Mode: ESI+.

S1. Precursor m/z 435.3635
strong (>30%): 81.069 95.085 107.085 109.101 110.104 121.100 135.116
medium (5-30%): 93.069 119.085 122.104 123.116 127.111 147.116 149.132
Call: Likely formula C27H44O3 ([M+NH4]+, ion C27H48NO3+). The selected precursor is its M+1 isotope peak. Estimated probability 0.79. It comes off at 7.5 min. CE 27.

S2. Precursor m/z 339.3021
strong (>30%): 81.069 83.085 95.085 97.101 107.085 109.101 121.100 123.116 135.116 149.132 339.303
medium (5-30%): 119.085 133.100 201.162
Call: Tentative composition C25H39+. Estimated probability 0.58. It comes off at 7.6 min. CE 27.
Structure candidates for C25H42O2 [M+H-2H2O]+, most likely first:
- 0.11 CC(=CCCC(C)C1CCC2(C)CC3(O)C(C)CCC3C(C)=CCC12)CO
- 0.04 CC(=CCCC(C)C1(O)CCC(C)=CCC=C(C)CCC=C(C)CC1)CO
- 0.85 something else
Assigned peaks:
- 81.069 C6H9+
- 83.085 C6H11+
- 95.085 C7H11+
- 97.101 C7H13+
- 107.085 C8H11+
- 109.101 C8H13+
- 119.085 C9H11+
- 121.100 C9H13+
- 123.116 C9H15+
- 133.100 C10H13+
- 135.116 C10H15+
- 149.132 C11H17+
- 201.162 C15H21+
- 339.303 precursor

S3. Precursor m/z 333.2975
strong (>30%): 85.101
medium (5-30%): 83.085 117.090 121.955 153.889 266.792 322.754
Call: Tentative composition C19H41O4+. Estimated probability 0.74. It comes off at 7.6 min. CE 27.
Structure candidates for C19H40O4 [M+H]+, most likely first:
- 0.10 1-[1-(1-decoxypropan-2-yloxy)propan-2-yloxy]propan-2-ol, CCCCCCCCCCOCC(C)OCC(C)OCC(C)O
- 0.90 something else
Assigned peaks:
- 83.085 C6H11+
- 85.101 C6H13+
- 117.090 C6H13O2+

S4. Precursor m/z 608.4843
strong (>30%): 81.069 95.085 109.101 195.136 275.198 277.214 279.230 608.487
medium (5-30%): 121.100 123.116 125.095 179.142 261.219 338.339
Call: Tentative composition C36H66NO6+. Estimated probability 0.89. It comes off at 7.5 min. CE 27.
Assigned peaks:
- 81.069 C6H9+
- 95.085 C7H11+
- 109.101 C8H13+
- 121.100 C9H13+
- 123.116 C9H15+
- 125.095 C8H13O+
- 179.142 C12H19O+
- 195.136 C12H19O2+
- 261.219 C18H29O+
- 275.198 C18H27O2+
- 277.214 C18H29O2+
- 279.230 C18H31O2+
- 338.339 C22H44NO+
- 608.487 precursor

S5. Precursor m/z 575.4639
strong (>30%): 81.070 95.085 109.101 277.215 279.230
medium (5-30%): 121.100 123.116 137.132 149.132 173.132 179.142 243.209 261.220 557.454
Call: Tentative composition C36H63O5+. Estimated probability 0.69. It comes off at 7.5 min. CE 27.
Assigned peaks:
- 81.070 C6H9+
- 95.085 C7H11+
- 109.101 C8H13+
- 121.100 C9H13+
- 123.116 C9H15+
- 137.132 C10H17+
- 149.132 C11H17+
- 173.132 C13H17+
- 179.142 C12H19O+
- 243.209 C18H27+
- 261.220 C18H29O+
- 277.215 C18H29O2+
- 279.230 C18H31O2+
- 557.454 C36H61O4+ (H2O lost)

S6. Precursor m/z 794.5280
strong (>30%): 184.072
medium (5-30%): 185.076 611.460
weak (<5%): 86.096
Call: Probably PC 36:6;O, C44H76NO9P, as [M+H]+. Estimated probability 0.83. It comes off at 7.6 min. CE 27.
Assigned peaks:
- 184.072 C5H15NO4P+

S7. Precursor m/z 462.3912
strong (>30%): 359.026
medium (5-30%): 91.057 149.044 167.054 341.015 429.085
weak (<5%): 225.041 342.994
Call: Reads as siloxane background ion. Estimated probability 0.95. The spectrum may be mixed. It comes off at 7.5 min. CE 27.

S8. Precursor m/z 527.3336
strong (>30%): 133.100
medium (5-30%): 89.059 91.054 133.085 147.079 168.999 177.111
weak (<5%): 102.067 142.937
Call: Likely formula C32H46O6 ([M+H]+, ion C32H47O6+). Estimated probability 0.74. It comes off at 7.5 min. CE 27.
Assigned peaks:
- 91.054 C7H7+
- 133.100 C10H13+
- 147.079 C10H11O+

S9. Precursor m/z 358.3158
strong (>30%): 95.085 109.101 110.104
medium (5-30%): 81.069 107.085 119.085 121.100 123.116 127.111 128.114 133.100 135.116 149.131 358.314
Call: Tentative composition C25H41O+. The selected precursor is its M+1 isotope peak. Estimated probability 0.88. It comes off at 7.6 min. CE 27.

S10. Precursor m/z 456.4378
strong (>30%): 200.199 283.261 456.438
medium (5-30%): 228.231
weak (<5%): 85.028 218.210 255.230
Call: Candidate ion formulas, none certain: C28H58NO3+ (score 0.54, explains 100%). Top candidate: [M+H]+ of C28H57NO3. If C28H58NO3+: fragment formulas: 283.261 C18H35O2+, 255.230 C16H31O2+, 228.231 C14H30NO+, 218.210 C12H28NO2+, 200.199 C12H26NO+. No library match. It comes off at 7.5 min. CE 27.

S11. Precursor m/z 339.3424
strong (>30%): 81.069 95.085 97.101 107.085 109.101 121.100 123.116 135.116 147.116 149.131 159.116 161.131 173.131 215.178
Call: Small ions: 135.116 C10H15+, 123.116 C9H15+, 121.100 C9H13+, 109.101 C8H13+, 107.085 C8H11+, 97.101 C7H13+, 95.085 C7H11+, 81.069 C6H9+. Formula: undetermined. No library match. The spectrum may be mixed. It comes off at 7.5 min. CE 27.

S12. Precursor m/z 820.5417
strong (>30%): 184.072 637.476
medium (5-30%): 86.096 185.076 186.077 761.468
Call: Losses from the precursor: C3H9N to 761.468. Small ions: 86.096 C5H12N+. Formula: undetermined. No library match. It comes off at 7.6 min. CE 27.

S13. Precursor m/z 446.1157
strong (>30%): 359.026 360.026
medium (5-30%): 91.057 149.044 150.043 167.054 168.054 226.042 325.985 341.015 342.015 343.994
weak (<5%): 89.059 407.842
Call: Formula: undetermined. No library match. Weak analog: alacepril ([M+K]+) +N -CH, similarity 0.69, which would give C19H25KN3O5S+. It comes off at 7.6 min. CE 27.

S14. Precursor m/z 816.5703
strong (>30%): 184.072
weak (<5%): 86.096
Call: Probably PC 36:3;O2, C44H82NO10P, as [M+H]+. Estimated probability 0.88. It comes off at 7.5 min. CE 27.
Assigned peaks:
- 184.072 C5H15NO4P+

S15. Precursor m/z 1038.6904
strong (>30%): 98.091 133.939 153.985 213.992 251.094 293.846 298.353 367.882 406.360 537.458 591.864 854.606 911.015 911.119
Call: Tentative composition C53H94N7O13+. The selected precursor is its M+2 isotope peak. It comes off at 7.5 min. CE 27.

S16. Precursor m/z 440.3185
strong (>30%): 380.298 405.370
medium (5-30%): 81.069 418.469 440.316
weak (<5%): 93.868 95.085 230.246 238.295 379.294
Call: Tentative composition C27H44NaO3+. The selected precursor is its M+1 isotope peak. It comes off at 7.6 min. CE 27.

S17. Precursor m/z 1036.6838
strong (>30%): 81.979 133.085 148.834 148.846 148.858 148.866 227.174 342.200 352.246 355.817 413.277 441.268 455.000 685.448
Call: Ion formula C53H94N7O13+; adduct and structure open. Likely class: Peptidomimetics. This scan alone may not settle the call. Estimated probability 0.97. It comes off at 7.6 min. CE 27.
Assigned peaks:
- 227.174 C12H23N2O2+

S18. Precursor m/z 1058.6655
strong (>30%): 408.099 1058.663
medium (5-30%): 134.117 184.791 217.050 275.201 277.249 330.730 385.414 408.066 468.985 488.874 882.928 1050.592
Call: Tentative composition C53H93N7NaO13+. This scan alone may not settle the call. Estimated probability 0.70. It comes off at 7.6 min. CE 27.
Structure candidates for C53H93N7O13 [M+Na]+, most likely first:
- 0.30 Surfactin C, CC(C)CCCCCCCCCC1CC(O)=NC(CCC(=O)O)C(O)=NC(CC(C)C)C(O)=NC(CC(C)C)C(O)=NC(C(C)C)C(O)=NC(CC(=O)O)C(O)=NC(CC(C)C)C(O)=NC(CC(C)C)C(=O)O1
- 0.70 something else
Assigned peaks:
- 134.117 C6H16NO2+
- 275.201 C18H27O2+
- 385.414 C24H53N2O+
- 1058.663 precursor

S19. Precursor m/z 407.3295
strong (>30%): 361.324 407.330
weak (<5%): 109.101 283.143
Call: Tentative composition C23H45NNaO3+. The selected precursor is its M+1 isotope peak. It comes off at 7.6 min. CE 27.

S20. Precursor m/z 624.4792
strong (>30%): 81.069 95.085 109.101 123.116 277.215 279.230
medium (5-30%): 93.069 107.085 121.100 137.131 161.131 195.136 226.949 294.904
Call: Tentative composition C36H66NO7+. Estimated probability 0.69. It comes off at 7.6 min. CE 27.
Structure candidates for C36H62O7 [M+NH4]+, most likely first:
- 0.12 CCCCCC1OC1CC=CCCCCCCCC(=O)OOOC(=O)CCCCCCCC=CCC1OC1CCCCC (in silico)
- 0.88 something else
Assigned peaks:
- 81.069 C6H9+
- 93.069 C7H9+
- 95.085 C7H11+
- 107.085 C8H11+
- 109.101 C8H13+
- 121.100 C9H13+
- 123.116 C9H15+
- 137.131 C10H17+
- 161.131 C12H17+
- 195.136 C12H19O2+
- 277.215 C18H29O2+
- 279.230 C18H31O2+

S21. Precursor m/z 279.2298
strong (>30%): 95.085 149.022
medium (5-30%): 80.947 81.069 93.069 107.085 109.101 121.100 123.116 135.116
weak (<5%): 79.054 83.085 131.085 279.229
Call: Tentative composition C18H31O2+. Much of the strong signal is not assigned to this ion. It comes off at 7.6 min. CE 27.

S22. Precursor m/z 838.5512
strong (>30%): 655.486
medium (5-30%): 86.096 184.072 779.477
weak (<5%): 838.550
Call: Probably PC 36:3;O2, C44H82NO10P, as [M+Na]+. Another ion of the same compound would help confirm this. Estimated probability 0.71. It comes off at 7.5 min. CE 27.
Assigned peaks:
- 86.096 C5H12N+
- 779.477 C41H73NaO10P+ (C3H9N lost)
- 838.550 precursor

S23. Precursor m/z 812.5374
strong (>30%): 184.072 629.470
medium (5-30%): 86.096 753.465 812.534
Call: [M+H]+ of C44H78NO10P; a weak lead is CCCCCC=CCC1OC1CCCCCCCC(=O)OC(COC(=O)CCCCCCCCc1oc(CCC)c(C)c1C)COP(=O)([O-])OCC[N+](C)(C)C or something close to it. Likely class: Glycerophospholipids. Estimated probability 0.50. It comes off at 7.6 min. CE 27.
Assigned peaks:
- 86.096 C5H12N+
- 184.072 C5H15NO4P+
- 753.465 C41H70O10P+ (C3H9N lost)
- 812.534 precursor

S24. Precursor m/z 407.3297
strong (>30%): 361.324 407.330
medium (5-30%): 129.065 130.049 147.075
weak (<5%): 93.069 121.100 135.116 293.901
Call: Losses from the precursor: CH2O2 to 361.324. Formula: undetermined. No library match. It comes off at 7.5 min. CE 27.

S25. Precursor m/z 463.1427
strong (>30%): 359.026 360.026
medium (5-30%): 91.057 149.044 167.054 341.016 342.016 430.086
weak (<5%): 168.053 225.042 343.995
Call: Reads as siloxane background ion. This scan alone may not settle the call. Estimated probability 0.93. It comes off at 7.6 min. CE 27.

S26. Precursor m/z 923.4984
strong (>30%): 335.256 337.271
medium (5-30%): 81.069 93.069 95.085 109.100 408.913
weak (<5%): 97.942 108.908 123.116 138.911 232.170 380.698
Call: Likely formula C45H80O15P2 ([M+H]+, ion C45H81O15P2+). Likely class: Glycerophospholipids. Estimated probability 0.81. It comes off at 7.5 min. CE 27.
Structure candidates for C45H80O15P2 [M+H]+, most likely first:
- 0.30 CCC=CC=CC=CCCCCCCCCCC(=O)OCC(O)COP(=O)(O)OCC(O)COP(=O)(O)OCC(O)COC(=O)CCCCCCCCC=CC=CCCCCC
- 0.70 something else
Assigned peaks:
- 81.069 C6H9+
- 93.069 C7H9+
- 95.085 C7H11+
- 109.100 C8H13+
- 123.116 C9H15+
- 335.256 C21H35O3+
- 337.271 C21H37O3+

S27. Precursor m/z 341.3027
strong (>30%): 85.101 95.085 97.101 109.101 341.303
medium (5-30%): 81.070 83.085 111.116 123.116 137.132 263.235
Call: Probably MG 18:0, C21H42O4, as [M+H-H2O]+. Estimated probability 0.71. It comes off at 7.5 min. CE 27.
Assigned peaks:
- 81.070 C6H9+
- 83.085 C6H11+
- 85.101 C6H13+
- 95.085 C7H11+
- 97.101 C7H13+
- 109.101 C8H13+
- 111.116 C8H15+
- 123.116 C9H15+
- 137.132 C10H17+
- 263.235 C18H31O+ (C3H10O2 lost)
- 341.303 precursor

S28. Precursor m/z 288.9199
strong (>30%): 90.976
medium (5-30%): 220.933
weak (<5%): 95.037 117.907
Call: Reads as inorganic or metal-containing ion. Estimated probability 0.65. It comes off at 7.5 min. CE 27.

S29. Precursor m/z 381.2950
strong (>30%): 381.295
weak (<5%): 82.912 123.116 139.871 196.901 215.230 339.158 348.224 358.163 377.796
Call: Ion formula C21H42NaO4+; adduct and structure open. Another ion of the same compound would help confirm this. It comes off at 7.5 min. CE 27.

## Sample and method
Organism or sample type: Helicoverpa armigera
Instrument: Thermo Fusion Tribrid Orbitrap
Study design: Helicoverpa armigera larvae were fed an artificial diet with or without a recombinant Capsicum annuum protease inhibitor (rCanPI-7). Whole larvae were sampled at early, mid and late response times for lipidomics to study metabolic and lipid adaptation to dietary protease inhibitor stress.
Run details: time: mid response (12-24 h); medium: artificial diet; material: whole larvae; treatment: artificial diet with rCanPI-7 protease inhibitor; method: positive mode
Project: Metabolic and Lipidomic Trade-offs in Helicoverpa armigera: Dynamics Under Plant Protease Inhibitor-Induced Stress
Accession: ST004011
